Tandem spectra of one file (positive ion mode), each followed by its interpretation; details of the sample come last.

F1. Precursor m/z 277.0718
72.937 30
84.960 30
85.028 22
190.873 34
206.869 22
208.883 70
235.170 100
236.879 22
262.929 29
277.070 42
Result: Likely inorganic or metal-containing ion. The spectrum may be mixed. RT = 765 s Energy setting: 32.

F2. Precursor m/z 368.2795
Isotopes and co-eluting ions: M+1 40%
80.948 19
85.028 100 C4H5O2+
100.939 15
247.200 12
283.177 21
Result: Best ion formula, uncertain: C21H38NO4+. Class: Fatty Acyls. RT = 765 s Energy setting: 32.

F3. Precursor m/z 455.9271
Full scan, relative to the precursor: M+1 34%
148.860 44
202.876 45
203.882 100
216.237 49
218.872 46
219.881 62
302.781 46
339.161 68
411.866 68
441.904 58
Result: Likely inorganic or metal-containing ion. RT = 765 s Energy setting: 32.

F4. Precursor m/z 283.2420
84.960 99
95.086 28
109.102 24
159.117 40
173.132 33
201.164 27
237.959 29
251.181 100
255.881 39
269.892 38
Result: Low-mass fragments fit 173.132 C13H17+, 159.117 C12H15+, 109.102 C8H13+, 95.086 C7H11+. The spectrum may be mixed. RT = 766 s Energy setting: 32.

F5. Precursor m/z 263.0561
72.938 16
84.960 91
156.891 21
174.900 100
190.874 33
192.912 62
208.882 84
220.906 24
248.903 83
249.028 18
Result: Likely inorganic or metal-containing ion. RT = 766 s Energy setting: 32.

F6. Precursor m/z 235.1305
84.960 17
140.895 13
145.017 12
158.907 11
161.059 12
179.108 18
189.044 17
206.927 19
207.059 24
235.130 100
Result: Best ion formula, uncertain: C12H20NaO3+. May be an in-source fragment. The spectrum may be mixed. RT = 766 s Energy setting: 32.

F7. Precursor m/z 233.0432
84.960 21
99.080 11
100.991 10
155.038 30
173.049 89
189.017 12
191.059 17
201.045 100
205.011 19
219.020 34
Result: No confident match or formula. The spectrum may be mixed. RT = 767 s Energy setting: 32.

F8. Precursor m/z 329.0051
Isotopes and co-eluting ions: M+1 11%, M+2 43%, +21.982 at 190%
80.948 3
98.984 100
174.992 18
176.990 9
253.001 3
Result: Likely inorganic or metal-containing ion. RT = 767 s Energy setting: 32.

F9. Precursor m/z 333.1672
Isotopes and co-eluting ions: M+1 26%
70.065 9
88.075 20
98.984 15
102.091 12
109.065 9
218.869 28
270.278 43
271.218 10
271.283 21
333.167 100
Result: Low-mass fragments fit 109.065 C7H9O+, 102.091 C5H12NO+, 88.075 C4H10NO+, 70.065 C4H8N+. Commonly read as 70.065 (proline immonium), though other structures fit. RT = 767 s Energy setting: 32.

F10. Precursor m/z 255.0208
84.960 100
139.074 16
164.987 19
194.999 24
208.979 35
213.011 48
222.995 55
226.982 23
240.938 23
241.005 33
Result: Reads as calcium adduct ion (CaC6H15O6S+). The spectrum may be mixed. RT = 767 s Energy setting: 32.

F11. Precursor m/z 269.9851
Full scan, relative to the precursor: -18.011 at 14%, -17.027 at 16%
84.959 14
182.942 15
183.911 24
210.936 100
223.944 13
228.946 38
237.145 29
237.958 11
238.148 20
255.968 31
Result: Likely inorganic or metal-containing ion. RT = 767 s Energy setting: 32.

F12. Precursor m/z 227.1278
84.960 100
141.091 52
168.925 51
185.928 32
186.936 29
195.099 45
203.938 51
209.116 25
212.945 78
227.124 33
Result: The ion is C12H19O4+. This scan alone may not settle the call. Some main peaks are unassigned, so the spectrum may be mixed. The spectrum may be mixed. RT = 768 s Energy setting: 32.

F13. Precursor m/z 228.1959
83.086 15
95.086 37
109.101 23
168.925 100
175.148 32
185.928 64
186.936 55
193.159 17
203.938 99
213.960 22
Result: Best ion formula, uncertain: C13H26NO2+. The call may need more than this one scan. Some main peaks are unassigned, so the spectrum may be mixed. The spectrum may be mixed. RT = 768 s Energy setting: 32.

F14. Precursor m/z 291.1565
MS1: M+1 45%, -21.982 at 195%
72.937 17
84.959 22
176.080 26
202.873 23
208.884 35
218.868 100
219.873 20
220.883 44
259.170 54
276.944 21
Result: Likely inorganic or metal-containing ion. RT = 768 s Energy setting: 32.

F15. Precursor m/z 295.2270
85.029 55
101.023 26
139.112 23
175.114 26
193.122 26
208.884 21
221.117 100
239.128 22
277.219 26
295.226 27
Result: Best ion formula, uncertain: C18H31O3+. This scan alone may not settle the call. Some main peaks are unassigned, so the spectrum may be mixed. The spectrum may be mixed. RT = 768 s Energy setting: 32.

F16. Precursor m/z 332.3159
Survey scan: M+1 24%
84.959 3
88.075 9 C4H10NO+
98.984 8
102.091 4 C5H12NO+
119.847 3
146.815 4
150.110 3
218.869 7
270.279 30 C17H36NO+ (loss of C2H6O2)
332.314 100 precursor
Result: Best ion formula, uncertain: C19H42NO3+. RT = 768 s Energy setting: 32.

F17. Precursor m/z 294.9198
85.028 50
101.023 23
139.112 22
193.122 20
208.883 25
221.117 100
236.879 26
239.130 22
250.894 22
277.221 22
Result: Likely inorganic or metal-containing ion. This scan alone may not settle the call. The spectrum may be mixed. RT = 769 s Energy setting: 32.

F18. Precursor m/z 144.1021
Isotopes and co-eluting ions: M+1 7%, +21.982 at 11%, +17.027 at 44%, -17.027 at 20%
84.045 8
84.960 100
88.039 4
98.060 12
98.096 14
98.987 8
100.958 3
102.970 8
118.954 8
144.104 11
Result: The ion is C7H14NO2+. Some main peaks are unassigned, so the spectrum may be mixed. RT = 769 s Energy setting: 32.

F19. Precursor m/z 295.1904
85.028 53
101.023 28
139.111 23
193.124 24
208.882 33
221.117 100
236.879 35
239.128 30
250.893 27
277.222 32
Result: Likely formula C17H26O4 ([M+H]+, ion C17H27O4+). The spectrum may be mixed. RT = 769 s Energy setting: 32.

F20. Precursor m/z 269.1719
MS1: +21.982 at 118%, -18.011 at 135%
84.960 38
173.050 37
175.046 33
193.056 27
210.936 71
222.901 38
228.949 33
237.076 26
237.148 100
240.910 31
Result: Unknown. RT = 769 s Energy setting: 32.

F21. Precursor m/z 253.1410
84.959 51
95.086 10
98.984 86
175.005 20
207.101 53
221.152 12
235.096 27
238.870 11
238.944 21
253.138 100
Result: Not annotated. The spectrum may be mixed. RT = 769 s Energy setting: 32.

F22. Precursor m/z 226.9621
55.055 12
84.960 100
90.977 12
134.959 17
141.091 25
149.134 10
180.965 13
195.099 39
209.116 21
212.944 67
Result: Unknown. The spectrum may be mixed. RT = 770 s Energy setting: 32.

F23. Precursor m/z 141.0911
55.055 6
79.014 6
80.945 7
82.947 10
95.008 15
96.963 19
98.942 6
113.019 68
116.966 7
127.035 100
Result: The ion is C8H13O2+. This scan alone may not settle the call. Some main peaks are unassigned, so the spectrum may be mixed. The spectrum may be mixed. RT = 770 s Energy setting: 32.

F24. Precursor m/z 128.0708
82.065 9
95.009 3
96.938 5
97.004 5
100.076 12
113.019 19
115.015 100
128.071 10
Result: The ion is C6H10NO2+. This scan alone may not settle the call. Some main peaks are unassigned, so the spectrum may be mixed. The spectrum may be mixed. RT = 770 s Energy setting: 32.

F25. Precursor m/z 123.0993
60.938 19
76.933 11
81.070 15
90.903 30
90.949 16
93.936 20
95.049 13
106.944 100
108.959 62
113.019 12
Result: No annotation. The spectrum may be mixed. RT = 770 s Energy setting: 32.

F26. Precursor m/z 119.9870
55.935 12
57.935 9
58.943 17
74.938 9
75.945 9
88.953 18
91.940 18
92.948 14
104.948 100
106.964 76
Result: Likely inorganic or metal-containing ion. The spectrum may be mixed. RT = 770 s Energy setting: 32.

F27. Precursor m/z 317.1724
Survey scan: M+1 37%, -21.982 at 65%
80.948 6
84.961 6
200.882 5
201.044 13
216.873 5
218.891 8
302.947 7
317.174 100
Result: The ion is C17H26NaO4+. Another ion of the same compound would help confirm this. RT = 771 s Energy setting: 32.

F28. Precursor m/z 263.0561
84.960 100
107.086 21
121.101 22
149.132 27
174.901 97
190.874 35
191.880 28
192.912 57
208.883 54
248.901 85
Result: Likely inorganic or metal-containing ion. The spectrum may be mixed. RT = 771 s Energy setting: 32.

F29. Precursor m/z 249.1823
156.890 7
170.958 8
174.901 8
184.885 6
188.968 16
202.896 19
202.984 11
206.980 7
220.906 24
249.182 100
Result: Likely inorganic or metal-containing ion. The spectrum may be mixed. RT = 771 s Energy setting: 32.

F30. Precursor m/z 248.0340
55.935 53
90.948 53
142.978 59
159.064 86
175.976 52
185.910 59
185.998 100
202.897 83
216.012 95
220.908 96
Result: Likely inorganic or metal-containing ion. RT = 771 s Energy setting: 32.

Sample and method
Species: Homo sapiens
MS platform: Thermo Q Exactive HF-X Orbitrap
Material: NIST SRM 1950 blood plasma
Run type: standard
This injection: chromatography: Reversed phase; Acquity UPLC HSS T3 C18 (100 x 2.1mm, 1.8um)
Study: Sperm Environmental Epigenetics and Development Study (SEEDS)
